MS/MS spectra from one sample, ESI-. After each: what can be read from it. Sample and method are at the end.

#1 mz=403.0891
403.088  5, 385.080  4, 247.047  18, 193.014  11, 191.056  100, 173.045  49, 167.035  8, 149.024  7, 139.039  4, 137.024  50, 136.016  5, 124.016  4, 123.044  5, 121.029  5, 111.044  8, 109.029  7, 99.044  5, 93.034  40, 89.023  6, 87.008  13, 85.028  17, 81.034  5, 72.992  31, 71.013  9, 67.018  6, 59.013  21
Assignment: Tentative formulas, best first: C17H15N4O8-, score 0.21. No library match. Energy setting: 27.5.

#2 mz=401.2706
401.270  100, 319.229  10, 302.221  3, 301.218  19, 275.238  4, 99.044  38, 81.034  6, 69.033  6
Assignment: Ion formula C25H37O4-; adduct and structure open. Energy setting: 27.5.

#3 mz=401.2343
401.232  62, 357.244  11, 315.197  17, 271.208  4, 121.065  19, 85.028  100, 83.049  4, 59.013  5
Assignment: C24H33O5-; most likely C24H34O5 as [M-H]-. No structure assigned. Energy setting: 27.5.

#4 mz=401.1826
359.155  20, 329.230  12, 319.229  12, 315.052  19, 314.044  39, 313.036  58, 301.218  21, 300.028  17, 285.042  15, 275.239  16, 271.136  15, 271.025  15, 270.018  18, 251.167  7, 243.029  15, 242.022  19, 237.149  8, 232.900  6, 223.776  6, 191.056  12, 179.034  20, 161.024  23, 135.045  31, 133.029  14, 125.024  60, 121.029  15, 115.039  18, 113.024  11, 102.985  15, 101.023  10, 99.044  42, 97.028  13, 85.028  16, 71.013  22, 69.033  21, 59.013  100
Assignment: Ion formula probably C19H29O9-. Energy setting: 27.5.

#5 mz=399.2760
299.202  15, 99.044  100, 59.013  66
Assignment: Ion formula probably C22H39O6-. Energy setting: 27.5.

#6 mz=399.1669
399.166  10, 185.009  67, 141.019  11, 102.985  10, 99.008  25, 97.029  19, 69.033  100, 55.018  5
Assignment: Ion formula probably C19H27O9-. Energy setting: 27.5.

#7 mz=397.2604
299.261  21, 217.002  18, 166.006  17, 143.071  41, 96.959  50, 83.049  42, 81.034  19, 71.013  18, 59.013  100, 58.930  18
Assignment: Ion formula probably C22H37O6-. Energy setting: 27.5.

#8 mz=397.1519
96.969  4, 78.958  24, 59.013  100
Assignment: Ion formula probably C19H25O9-. Energy setting: 27.5.

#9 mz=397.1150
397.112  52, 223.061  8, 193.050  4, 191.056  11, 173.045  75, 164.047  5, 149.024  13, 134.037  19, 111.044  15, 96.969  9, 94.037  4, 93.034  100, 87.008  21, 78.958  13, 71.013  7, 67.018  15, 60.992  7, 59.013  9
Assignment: Tentative formulas, best first: C19H17N4O6-, score 0.17. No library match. Energy setting: 27.5.

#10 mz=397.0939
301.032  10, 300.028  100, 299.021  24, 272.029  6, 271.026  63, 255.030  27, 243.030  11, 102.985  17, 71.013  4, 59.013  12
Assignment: C21H17O8-; most likely C21H18O8 as [M-H]-. No structure assigned. Confidence 0.83. Energy setting: 27.5.
Possible structures for C21H18O8 [M-H]- (probability): COc1cc(-c2oc3cc(O)cc(O)c3c(=O)c2OC(=O)C=C(C)C)ccc1O (14%); something else (86%)
Peak assignments: 243.030 C13H7O5-; 300.028 C15H8O7-•

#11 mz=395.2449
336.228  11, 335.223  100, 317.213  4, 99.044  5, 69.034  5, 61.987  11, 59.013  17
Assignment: Neutral losses: C2H4O2 to 335.223. Tentative formulas, best first: C22H35O6-, score 0.20. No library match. Energy setting: 27.5.

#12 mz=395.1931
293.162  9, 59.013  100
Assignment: Tentative formulas, best first: C18H27N4O6-, score 0.11. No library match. Energy setting: 27.5.

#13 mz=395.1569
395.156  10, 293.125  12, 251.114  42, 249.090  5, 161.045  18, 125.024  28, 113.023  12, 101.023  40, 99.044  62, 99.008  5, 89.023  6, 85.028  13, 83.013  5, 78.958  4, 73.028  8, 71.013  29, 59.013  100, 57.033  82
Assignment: Tentative formulas, best first: C17H23N4O7-, score 0.27. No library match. Energy setting: 27.5.

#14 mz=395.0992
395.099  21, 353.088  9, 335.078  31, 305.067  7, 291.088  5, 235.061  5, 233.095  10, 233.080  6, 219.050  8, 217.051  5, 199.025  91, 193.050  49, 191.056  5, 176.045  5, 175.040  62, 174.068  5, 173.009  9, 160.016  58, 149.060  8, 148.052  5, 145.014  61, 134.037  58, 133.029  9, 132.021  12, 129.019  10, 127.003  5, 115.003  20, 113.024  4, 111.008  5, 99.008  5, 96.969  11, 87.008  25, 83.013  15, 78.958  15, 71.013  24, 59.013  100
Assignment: Ion formula probably C18H19O10-. Confidence 0.60. Energy setting: 27.5.
Peak assignments: 129.019 C5H5O4-; 133.029 C8H5O2-; 134.037 C8H6O2-•; 145.014 C5H5O5-; 149.060 C9H9O2-; 173.009 C6H5O6-; 175.040 C10H7O3-; 191.056 C7H11O6-; 193.050 C10H9O4-; 199.025 C8H7O6-; 217.051 C12H9O4-; 235.061 C12H11O5-; 291.088 C15H15O6-; 305.067 C15H13O7- (loss of C3H6O3); 335.078 C16H15O8- (loss of C2H4O2); 353.088 C16H17O9- (loss of C2H2O); 395.099 C18H19O10- precursor

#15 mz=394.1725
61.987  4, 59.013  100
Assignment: Tentative formulas, best first: C20H29ClN3OS-, score 0.08. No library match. Energy setting: 27.5.

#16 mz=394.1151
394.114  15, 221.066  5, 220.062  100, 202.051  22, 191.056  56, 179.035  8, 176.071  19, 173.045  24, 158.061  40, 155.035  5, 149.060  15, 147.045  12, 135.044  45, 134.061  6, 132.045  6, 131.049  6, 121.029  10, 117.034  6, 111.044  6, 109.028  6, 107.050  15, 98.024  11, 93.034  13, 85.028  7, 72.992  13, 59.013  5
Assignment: Ion formula probably C18H20NO9-. Confidence 0.82. Energy setting: 27.5.
Peak assignments: 107.050 C7H7O-; 134.061 C8H8NO-; 147.045 C9H7O2-; 149.060 C9H9O2-; 155.035 C7H7O4-; 158.061 C10H8NO-; 173.045 C7H9O5-; 176.071 C10H10NO2-; 179.035 C9H7O4-; 191.056 C7H11O6-; 202.051 C11H8NO3-; 220.062 C11H10NO4-; 394.114 C18H20NO9- precursor

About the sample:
Study organism: Solidago canadensis
Instrument: Q Exactive
Dataset: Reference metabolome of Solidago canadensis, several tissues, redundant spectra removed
